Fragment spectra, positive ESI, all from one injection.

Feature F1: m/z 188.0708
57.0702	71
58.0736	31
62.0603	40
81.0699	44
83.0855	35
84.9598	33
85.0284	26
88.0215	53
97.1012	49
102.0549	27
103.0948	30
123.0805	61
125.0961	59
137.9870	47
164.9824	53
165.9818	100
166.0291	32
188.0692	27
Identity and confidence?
The ion is C11H10NO2+. This ion alone may not settle the call. Much of the strong signal is not assigned to this ion. tR 2.7 min.

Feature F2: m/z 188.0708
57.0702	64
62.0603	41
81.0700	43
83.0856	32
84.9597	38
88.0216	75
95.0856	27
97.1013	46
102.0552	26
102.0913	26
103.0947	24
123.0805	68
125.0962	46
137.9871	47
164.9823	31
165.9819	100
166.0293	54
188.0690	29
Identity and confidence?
The ion is C11H10NO2+. This scan alone may not settle the call. Much of the strong signal is not assigned to this ion. tR 3.9 min.

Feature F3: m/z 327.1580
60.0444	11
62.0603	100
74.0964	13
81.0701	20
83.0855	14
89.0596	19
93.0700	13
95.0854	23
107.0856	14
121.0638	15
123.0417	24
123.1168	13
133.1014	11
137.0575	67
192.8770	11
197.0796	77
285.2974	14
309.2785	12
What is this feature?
Small ions: 133.1014 C10H13+, 123.1168 C9H15+, 107.0856 C8H11+, 95.0854 C7H11+, 93.0700 C7H9+, 89.0596 C4H9O2+, 83.0855 C6H11+, 81.0701 C6H9+, 74.0964 C4H12N+, 62.0603 C2H8NO+, 60.0444 C2H6NO+. Commonly read as 89.0596 (polyethylene glycol unit), though other structures fit. tR 4.4 min.

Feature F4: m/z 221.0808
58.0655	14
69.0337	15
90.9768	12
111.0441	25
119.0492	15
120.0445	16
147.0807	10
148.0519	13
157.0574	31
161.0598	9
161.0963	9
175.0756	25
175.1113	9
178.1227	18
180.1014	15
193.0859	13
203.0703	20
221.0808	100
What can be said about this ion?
The ion is C12H13O4+. tR 6.2 min.
Peaks: 69.0337 C4H5O+; 111.0441 C6H7O2+; 119.0492 C8H7O+; 147.0807 C10H11O+; 148.0519 C9H8O2+•; 161.0598 C10H9O2+; 175.0756 C11H11O2+; 193.0859 C11H13O3+; 203.0703 C12H11O3+; 221.0808 precursor

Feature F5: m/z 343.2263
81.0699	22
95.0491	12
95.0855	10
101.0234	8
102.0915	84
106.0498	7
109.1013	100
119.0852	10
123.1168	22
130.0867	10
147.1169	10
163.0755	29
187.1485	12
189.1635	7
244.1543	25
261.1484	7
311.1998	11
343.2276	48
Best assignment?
Ion formula probably C22H31O3+. tR 7.1 min.
Peaks: 81.0699 C6H9+; 95.0491 C6H7O+; 95.0855 C7H11+; 101.0234 C4H5O3+; 109.1013 C8H13+; 119.0852 C9H11+; 123.1168 C9H15+; 147.1169 C11H15+; 163.0755 C10H11O2+; 187.1485 C14H19+; 189.1635 C14H21+; 261.1484 C16H21O3+; 311.1998 C21H27O2+; 343.2276 precursor

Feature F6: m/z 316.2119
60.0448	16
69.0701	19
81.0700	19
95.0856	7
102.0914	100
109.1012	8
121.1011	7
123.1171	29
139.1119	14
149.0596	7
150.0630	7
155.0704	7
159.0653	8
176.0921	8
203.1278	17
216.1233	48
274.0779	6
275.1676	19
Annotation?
Ranked ion formulas (unconfirmed): C16H30NO5+ 0.80. If right, neutral C16H29NO5, [M+H]+. Assuming C16H30NO5+: main product ions: 216.1233 C10H18NO4+, 203.1278 C10H19O4+, 176.0921 C7H14NO4+, 159.0653 C7H11O4+, 155.0704 C8H11O3+, 149.0596 C9H9O2+, 139.1119 C9H15O+, 123.1171 C9H15+, 121.1011 C9H13+, 109.1012 C8H13+, 102.0914 C5H12NO+, 95.0856 C7H11+, 81.0700 C6H9+, 69.0701 C5H9+, 60.0448 C2H6NO+. tR 8.3 min.

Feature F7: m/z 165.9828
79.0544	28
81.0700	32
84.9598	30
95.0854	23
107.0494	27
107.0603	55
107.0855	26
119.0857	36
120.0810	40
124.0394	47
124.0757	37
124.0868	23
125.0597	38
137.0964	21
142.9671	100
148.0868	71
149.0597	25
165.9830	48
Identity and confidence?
Not annotated. tR 8.4 min.

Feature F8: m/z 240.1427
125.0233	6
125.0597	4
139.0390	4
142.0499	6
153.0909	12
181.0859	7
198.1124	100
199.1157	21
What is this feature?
Ion formula probably C12H19N2O3+. What was isolated is the M+1 isotope of that ion. tR 9.0 min.

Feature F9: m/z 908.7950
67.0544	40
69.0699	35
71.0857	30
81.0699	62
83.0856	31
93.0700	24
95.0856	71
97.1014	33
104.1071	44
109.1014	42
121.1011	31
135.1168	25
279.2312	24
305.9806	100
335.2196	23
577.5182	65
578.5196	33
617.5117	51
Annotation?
Ion formula probably C55H106NO8+. tR 9.8 min.
Peaks: 67.0544 C5H7+; 69.0699 C5H9+; 71.0857 C5H11+; 81.0699 C6H9+; 83.0856 C6H11+; 93.0700 C7H9+; 95.0856 C7H11+; 97.1014 C7H13+; 109.1014 C8H13+; 121.1011 C9H13+; 135.1168 C10H15+; 279.2312 C18H31O2+; 577.5182 C37H69O4+

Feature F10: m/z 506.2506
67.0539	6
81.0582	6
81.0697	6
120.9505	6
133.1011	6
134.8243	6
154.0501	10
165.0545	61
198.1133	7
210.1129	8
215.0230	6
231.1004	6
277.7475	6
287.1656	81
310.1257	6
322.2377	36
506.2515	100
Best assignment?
Small ions: 154.0501 C7H8NO3+, 133.1011 C10H13+, 81.0697 C6H9+, 67.0539 C5H7+. tR 9.8 min.

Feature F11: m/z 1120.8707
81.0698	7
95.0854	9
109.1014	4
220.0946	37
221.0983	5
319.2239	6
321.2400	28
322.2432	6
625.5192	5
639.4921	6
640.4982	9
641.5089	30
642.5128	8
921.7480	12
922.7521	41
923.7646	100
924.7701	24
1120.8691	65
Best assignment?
Small ions: 95.0854 C7H11+, 81.0698 C6H9+. tR 10.5 min.

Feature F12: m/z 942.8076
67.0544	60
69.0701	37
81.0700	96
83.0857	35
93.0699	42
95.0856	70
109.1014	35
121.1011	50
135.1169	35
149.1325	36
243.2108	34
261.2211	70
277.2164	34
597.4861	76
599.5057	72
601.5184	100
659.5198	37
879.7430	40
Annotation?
Ion formula probably C59H108NO7+. tR 11.1 min.
Peaks: 67.0544 C5H7+; 69.0701 C5H9+; 81.0700 C6H9+; 83.0857 C6H11+; 93.0699 C7H9+; 95.0856 C7H11+; 109.1014 C8H13+; 121.1011 C9H13+; 135.1169 C10H15+; 149.1325 C11H17+; 243.2108 C18H27+; 261.2211 C18H29O+; 277.2164 C18H29O2+; 597.4861 C39H65O4+; 599.5057 C39H67O4+; 601.5184 C39H69O4+; 879.7430 C57H99O6+

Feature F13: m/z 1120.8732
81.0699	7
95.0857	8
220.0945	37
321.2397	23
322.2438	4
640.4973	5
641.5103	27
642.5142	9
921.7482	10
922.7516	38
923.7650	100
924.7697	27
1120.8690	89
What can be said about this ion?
Small ions: 95.0857 C7H11+, 81.0699 C6H9+. tR 11.8 min.

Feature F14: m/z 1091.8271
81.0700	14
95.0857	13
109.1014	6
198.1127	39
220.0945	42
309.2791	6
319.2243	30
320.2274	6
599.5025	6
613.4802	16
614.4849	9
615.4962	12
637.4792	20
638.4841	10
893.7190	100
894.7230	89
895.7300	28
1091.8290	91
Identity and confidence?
Small ions: 109.1014 C8H13+, 95.0857 C7H11+, 81.0700 C6H9+. tR 11.9 min.

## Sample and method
Source: Alternaria
Acquired on: Q Exactive
Material: fungal culture extract
Method: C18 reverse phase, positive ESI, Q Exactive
Extract: ethyl acetate
Time: 3 weeks
Project: Chemical and Genetic Fungal Diversity
Keywords: LCMS, ALTERNARIA
